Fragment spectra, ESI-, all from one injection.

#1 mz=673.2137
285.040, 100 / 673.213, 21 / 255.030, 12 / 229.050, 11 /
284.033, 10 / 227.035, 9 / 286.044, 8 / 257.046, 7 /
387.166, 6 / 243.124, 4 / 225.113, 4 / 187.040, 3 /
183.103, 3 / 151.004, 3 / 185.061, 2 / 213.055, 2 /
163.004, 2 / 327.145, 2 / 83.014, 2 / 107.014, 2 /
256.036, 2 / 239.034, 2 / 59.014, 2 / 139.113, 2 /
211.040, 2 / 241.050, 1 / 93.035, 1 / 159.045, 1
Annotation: C33H37O15-; most likely C33H38O15 as [M-H]-. No structure assigned. Collision energy 27.5.

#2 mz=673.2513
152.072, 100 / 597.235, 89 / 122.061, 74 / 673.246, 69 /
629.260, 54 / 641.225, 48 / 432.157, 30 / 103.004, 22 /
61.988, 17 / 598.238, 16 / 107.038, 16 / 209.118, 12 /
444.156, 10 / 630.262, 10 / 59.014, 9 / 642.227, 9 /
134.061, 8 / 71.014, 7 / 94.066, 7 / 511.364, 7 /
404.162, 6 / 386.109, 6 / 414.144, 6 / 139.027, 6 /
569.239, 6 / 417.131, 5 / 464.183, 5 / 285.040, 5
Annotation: Low-mass fragments fit 152.072 C8H10NO2-, 122.061 C7H8NO-, 103.004 C3H3O4-, 94.066 C6H8N-, 71.014 C3H3O2-, 59.014 C2H3O2-. No confident formula. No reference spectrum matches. Collision energy 27.5.

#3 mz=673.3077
103.004, 100 C3H3O4- / 673.306, 17 precursor / 59.014, 15 C2H3O2- / 497.275, 10 /
71.014, 7 C3H3O2- / 511.363, 4 / 61.988, 3 / 101.024, 3 /
85.029, 3 / 89.024, 3 / 113.024, 3 / 479.265, 3 /
73.029, 2 / 150.069, 2 / 104.007, 1 / 179.108, 1 /
613.324, 1 / 75.009, 1 / 137.097, 1 / 72.993, 1 /
498.279, 1 / 539.284, 1
Annotation: C32H49O15-; most likely C32H50O15 as [M-H]-. No structure assigned. Collision energy 27.5.

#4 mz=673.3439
211.134, 100 C12H19O3- / 71.014, 47 C3H3O2- / 227.129, 41 C12H19O4- / 209.118, 38 C12H17O3- /
207.102, 27 C12H15O3- / 225.113, 17 C12H17O4- / 61.988, 16 / 199.134, 14 C11H19O3- /
673.346, 13 precursor / 59.014, 10 C2H3O2- / 163.113, 10 C11H15O- / 253.092, 9 /
655.334, 9 C33H51O13- loss of H2O / 183.139, 9 C11H19O2- / 109.066, 9 C7H9O- / 101.024, 7 C4H5O3- /
212.138, 7 / 401.233, 7 / 171.103, 6 C9H15O3- / 89.025, 5 C3H5O3- /
463.217, 5 / 637.320, 5 / 181.123, 5 C11H17O2- / 235.082, 5 /
419.244, 5 / 461.204, 4 C21H33O11- / 97.030, 3 / 201.113, 3
Annotation: Ion formula C33H53O14-; adduct and structure open. Collision energy 27.5.

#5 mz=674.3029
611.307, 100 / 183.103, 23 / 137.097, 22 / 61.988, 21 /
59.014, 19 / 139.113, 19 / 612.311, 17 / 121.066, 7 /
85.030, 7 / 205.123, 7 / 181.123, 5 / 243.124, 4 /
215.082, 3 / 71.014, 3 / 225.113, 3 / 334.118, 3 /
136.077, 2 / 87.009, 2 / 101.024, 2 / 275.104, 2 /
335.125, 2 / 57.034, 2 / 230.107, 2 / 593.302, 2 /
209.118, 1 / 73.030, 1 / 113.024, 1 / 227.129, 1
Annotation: Low-mass fragments fit 139.113 C9H15O-, 137.097 C9H13O-, 121.066 C8H9O-, 85.030 C4H5O2-, 59.014 C2H3O2-. No confident formula. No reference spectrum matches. Collision energy 27.5.

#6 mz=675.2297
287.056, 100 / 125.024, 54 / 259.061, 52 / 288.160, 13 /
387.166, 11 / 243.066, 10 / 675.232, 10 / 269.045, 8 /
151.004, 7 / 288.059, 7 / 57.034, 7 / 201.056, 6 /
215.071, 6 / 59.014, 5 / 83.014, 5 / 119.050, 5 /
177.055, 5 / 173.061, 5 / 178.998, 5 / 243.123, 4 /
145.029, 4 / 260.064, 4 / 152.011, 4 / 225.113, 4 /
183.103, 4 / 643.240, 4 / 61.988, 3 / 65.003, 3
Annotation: Low-mass fragments fit 125.024 C6H5O3-, 119.050 C8H7O-, 83.014 C4H3O2-, 59.014 C2H3O2-, 57.034 C3H5O-. No confident formula. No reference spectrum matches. Collision energy 27.5.

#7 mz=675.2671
335.125, 100 / 61.988, 86 / 643.242, 82 C34H35N4O9- loss of CH4O / 152.072, 60 C8H10NO2- /
122.061, 48 C7H8NO- / 599.251, 45 / 59.014, 34 C2H3O2- / 136.077, 34 C8H10NO- /
319.130, 33 / 301.119, 28 / 601.232, 27 C32H33N4O8- loss of C3H6O2 / 416.162, 26 C24H22N3O4- /
71.014, 25 C3H3O2- / 134.061, 25 C8H8NO- / 229.098, 25 C13H13N2O2- / 150.056, 24 C8H8NO2- /
273.125, 24 C15H17N2O3- / 557.242, 24 / 615.337, 20 / 111.045, 18 C6H7O2- /
110.025, 17 C5H4NO2- / 255.114, 16 C15H15N2O2- / 317.113, 16 C13H19NO8-• / 103.004, 15 C3H3O4- /
644.240, 14 / 581.243, 14 C33H33N4O6- loss of C2H6O4 / 116.928, 14 / 120.082, 14 C8H10N-
Annotation: Best ion formula, uncertain: C35H39N4O10-. Collision energy 27.5.

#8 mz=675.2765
245.093, 100 C13H13N2O3- / 74.025, 38 C2H4NO2- / 203.083, 37 C11H11N2O2- / 116.051, 14 C8H6N- /
61.988, 12 / 116.035, 9 C4H6NO3- / 98.025, 8 C4H4NO2- / 246.096, 7 /
58.030, 6 C2H4NO- / 70.030, 6 C3H4NO- / 142.066, 3 / 159.093, 3 /
201.103, 3 / 72.009, 2 / 204.086, 2 / 130.066, 2 /
72.046, 1 / 164.108, 1
Annotation: Best ion formula, uncertain: C33H43N2O13-. Collision energy 27.5.

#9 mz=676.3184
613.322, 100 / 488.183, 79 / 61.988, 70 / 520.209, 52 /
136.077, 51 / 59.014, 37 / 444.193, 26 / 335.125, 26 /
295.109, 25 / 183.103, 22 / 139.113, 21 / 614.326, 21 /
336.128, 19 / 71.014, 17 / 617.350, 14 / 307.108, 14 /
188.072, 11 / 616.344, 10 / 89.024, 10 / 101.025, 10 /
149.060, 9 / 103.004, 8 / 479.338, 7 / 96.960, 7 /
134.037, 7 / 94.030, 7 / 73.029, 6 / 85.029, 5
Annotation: Low-mass fragments fit 139.113 C9H15O-, 136.077 C8H10NO-, 103.004 C3H3O4-, 101.025 C4H5O3-, 94.030 C5H4NO-, 89.024 C3H5O3-, 85.029 C4H5O2-, 73.029 C3H5O2-, 71.014 C3H3O2-, 59.014 C2H3O2-. No confident formula. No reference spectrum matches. Collision energy 27.5.

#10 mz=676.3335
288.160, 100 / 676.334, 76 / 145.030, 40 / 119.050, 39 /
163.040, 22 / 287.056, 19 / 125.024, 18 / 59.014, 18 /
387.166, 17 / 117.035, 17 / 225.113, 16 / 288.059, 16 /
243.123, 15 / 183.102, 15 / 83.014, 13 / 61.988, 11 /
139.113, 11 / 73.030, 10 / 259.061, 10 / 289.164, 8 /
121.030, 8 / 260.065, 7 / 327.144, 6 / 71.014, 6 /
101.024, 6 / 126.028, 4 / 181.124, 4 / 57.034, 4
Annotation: Low-mass fragments fit 139.113 C9H15O-, 125.024 C6H5O3-, 119.050 C8H7O-, 117.035 C8H5O-, 101.024 C4H5O3-, 83.014 C4H3O2-, 73.030 C3H5O2-, 71.014 C3H3O2-, 59.014 C2H3O2-. No confident formula. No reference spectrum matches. Collision energy 27.5.

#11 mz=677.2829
136.077, 100 C8H10NO- / 488.182, 83 C24H28N2O9-• / 520.209, 52 C25H32N2O10-• / 444.192, 30 C23H28N2O7-• /
339.135, 29 / 295.109, 25 / 190.051, 17 C10H8NO3- / 307.109, 17 /
94.030, 15 C5H4NO- / 188.072, 15 C11H10NO2- / 489.185, 11 / 617.261, 10 /
521.211, 8 / 180.067, 8 C9H10NO3- / 134.061, 6 C8H8NO- / 80.051, 6 C5H6N- /
253.098, 6 / 585.236, 6 C32H33N4O7- loss of C3H8O3 / 277.121, 5 / 61.988, 4 /
138.056, 4 C7H8NO2- / 158.024, 4 / 279.113, 4 / 121.053, 4 /
229.134, 4 / 137.080, 4 / 445.197, 4 / 168.067, 4
Annotation: Best ion formula, uncertain: C35H41N4O10-. Collision energy 27.5.

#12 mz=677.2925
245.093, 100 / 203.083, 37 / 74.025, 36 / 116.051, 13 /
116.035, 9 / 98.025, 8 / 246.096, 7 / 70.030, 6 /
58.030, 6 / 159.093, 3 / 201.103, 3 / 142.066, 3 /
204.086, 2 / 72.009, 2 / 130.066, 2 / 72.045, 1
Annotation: Low-mass fragments fit 116.051 C8H6N-, 116.035 C4H6NO3-, 98.025 C4H4NO2-, 74.025 C2H4NO2-, 70.030 C3H4NO-, 58.030 C2H4NO-. Often a marker: 74.025 (glycinate); isomers are possible. No confident formula. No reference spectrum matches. Collision energy 27.5.

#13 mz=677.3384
103.004, 100 C3H3O4- / 677.339, 23 precursor / 59.014, 17 C2H3O2- / 61.988, 12 /
71.014, 11 C3H3O2- / 617.355, 9 / 501.307, 7 / 85.030, 6 C4H5O2- /
101.024, 6 C4H5O3- / 89.024, 4 C3H5O3- / 113.024, 4 / 73.030, 3 /
83.014, 2 / 525.306, 2 / 136.077, 2 / 57.035, 2 /
483.297, 2 / 485.313, 2 / 116.929, 2 / 171.103, 2 /
614.327, 2 / 72.993, 1 / 104.007, 1 / 87.009, 1 /
618.360, 1 / 75.009, 1 / 95.014, 1 / 99.009, 1
Annotation: Best ion formula, uncertain: C32H53O15-. Collision energy 27.5.

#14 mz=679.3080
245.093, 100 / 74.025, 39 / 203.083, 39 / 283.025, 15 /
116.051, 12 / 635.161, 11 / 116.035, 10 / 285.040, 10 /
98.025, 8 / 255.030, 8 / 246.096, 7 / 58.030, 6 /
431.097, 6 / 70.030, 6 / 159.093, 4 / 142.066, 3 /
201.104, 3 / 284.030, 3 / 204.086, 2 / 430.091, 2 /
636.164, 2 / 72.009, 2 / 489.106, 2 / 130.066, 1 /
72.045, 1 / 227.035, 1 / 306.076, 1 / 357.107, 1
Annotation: Low-mass fragments fit 116.051 C8H6N-, 116.035 C4H6NO3-, 98.025 C4H4NO2-, 74.025 C2H4NO2-, 70.030 C3H4NO-, 58.030 C2H4NO-. Often a marker: 74.025 (glycinate); isomers are possible. No confident formula. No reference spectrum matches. Collision energy 27.5.

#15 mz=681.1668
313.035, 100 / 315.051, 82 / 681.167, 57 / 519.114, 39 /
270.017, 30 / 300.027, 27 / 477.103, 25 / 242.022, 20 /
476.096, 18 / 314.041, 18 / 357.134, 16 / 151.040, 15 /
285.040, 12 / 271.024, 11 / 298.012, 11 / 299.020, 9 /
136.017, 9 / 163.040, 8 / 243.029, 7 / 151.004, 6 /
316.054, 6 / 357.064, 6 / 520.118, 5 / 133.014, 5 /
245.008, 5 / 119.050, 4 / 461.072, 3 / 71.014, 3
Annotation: C30H33O18-; most likely C30H34O18 as [M-H]-. No structure assigned. Collision energy 27.5.

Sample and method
Species named by the depositors: Sedum alfredii
Mass spectrometer: Q Exactive
Study: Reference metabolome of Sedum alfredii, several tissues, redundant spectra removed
